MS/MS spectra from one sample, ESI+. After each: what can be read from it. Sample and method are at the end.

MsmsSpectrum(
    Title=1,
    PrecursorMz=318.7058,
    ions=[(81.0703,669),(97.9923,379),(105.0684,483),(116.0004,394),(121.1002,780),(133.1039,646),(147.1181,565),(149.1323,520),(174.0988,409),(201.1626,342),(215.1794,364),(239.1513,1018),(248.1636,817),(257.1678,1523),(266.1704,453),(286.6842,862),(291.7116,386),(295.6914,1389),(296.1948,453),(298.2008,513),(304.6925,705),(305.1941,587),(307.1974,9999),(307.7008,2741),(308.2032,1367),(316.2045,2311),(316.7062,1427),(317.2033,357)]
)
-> By mass alone: 81.0703 C6H9+. Retention time: 7.0 min.

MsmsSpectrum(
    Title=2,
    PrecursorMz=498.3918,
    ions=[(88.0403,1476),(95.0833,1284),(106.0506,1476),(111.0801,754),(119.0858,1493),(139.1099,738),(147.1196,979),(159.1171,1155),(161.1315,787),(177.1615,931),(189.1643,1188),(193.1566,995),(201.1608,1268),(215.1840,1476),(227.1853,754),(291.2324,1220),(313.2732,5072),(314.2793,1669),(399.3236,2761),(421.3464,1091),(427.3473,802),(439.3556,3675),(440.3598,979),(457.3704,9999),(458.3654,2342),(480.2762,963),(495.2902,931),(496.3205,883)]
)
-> Ion formula probably C32H52NO3+. This scan alone may not settle the call. Retention time: 7.0 min.

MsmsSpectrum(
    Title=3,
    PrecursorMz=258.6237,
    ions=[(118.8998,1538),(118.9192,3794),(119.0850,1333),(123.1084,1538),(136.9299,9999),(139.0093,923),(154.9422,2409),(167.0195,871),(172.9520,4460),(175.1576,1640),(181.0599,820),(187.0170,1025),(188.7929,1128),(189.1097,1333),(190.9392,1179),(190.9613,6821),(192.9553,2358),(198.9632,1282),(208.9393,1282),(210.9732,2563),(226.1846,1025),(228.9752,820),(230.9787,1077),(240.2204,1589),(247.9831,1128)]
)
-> Likely inorganic or metal-containing ion. Confidence 0.65. Retention time: 6.9 min.

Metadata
Organism or sample type: Mus musculus
Instrument: Bruker impact HD (Q-TOF)
Preparation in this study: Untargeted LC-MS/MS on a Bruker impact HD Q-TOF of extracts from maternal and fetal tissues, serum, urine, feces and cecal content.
Time: embryonic day 17.5
Material: feces
Project: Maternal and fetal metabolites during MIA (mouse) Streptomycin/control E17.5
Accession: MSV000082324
